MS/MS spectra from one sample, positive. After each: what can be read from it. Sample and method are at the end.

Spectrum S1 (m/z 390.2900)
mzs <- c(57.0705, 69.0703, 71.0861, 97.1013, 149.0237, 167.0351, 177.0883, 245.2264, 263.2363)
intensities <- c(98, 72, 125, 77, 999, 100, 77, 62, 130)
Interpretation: Small ions: 97.1013 C7H13+, 71.0861 C5H11+, 69.0703 C5H9+, 57.0705 C4H9+. tR 4.3 min.

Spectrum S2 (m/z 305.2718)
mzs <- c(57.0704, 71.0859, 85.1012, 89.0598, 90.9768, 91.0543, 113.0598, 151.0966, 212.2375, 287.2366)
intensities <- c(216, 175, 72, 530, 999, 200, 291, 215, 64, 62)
annotation <- c("C4H9+", "C5H11+", "C6H13+", NA, NA, "C7H7+", "C6H9O2+ loss of C11H28O2", "C6H15O4+ loss of C11H22", NA, NA)
Interpretation: C17H37O4+; most likely C17H36O4 as [M+H]+. No structure assigned. tR 4.4 min.
Ranked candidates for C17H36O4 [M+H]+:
- 2-[2-(2-undecoxyethoxy)ethoxy]ethanol, CCCCCCCCCCCOCCOCCOCCO (0.30)
- something else (0.70)

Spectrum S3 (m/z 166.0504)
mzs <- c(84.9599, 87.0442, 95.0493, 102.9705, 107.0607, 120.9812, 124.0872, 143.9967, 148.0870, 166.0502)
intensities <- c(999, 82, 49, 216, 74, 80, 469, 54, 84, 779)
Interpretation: Ion formula probably C8H8NO3+. This spectrum alone may not be enough to confirm it. Some main peaks are unassigned, so the spectrum may be mixed. tR 4.3 min.

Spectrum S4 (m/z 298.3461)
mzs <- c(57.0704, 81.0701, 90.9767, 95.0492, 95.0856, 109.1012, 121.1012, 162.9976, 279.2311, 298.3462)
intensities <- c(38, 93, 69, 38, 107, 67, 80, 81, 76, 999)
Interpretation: Small ions: 57.0704 C4H9+. tR 4.3 min.

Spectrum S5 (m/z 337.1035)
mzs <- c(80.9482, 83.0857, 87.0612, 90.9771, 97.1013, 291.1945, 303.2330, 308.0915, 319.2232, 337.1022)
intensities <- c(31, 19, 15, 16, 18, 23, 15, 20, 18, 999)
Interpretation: Ion formula probably C18H18NaO5+. This scan alone may not settle the call. tR 4.2 min.

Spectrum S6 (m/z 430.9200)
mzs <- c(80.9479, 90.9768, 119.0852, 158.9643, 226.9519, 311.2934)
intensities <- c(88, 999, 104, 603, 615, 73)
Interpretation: Likely inorganic or metal-containing ion. tR 4.4 min.

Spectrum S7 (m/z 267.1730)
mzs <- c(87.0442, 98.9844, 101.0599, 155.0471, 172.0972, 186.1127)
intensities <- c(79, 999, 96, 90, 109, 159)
annotation <- c(NA, "H4O4P+ loss of C12H24", NA, "C4H12O4P+ loss of C8H16", NA, NA)
Interpretation: [M+H]+ of C12H27O4P; best candidate, uncertain: Tributyl phosphate, CCCCOP(=O)(OCCCC)OCCCC. Likely class: Organic phosphoric acids and derivatives. tR 4.1 min.
Ranked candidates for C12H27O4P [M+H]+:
- Tributyl phosphate, CCCCOP(=O)(OCCCC)OCCCC (0.65)
- Triisobutyl phosphate, CC(C)COP(=O)(OCC(C)C)OCC(C)C (0.04)
- something else (0.31)

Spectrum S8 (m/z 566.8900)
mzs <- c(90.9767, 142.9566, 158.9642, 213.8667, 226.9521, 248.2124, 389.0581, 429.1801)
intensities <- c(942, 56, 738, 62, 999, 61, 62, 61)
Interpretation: Likely inorganic or metal-containing ion. tR 4.4 min.

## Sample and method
Source: Homo sapiens
Acquired on: Q Exactive
Sample: run type: standard; extract: ethanol-water (9:1); method: C18 reverse phase, positive ESI, Q Exactive
Repository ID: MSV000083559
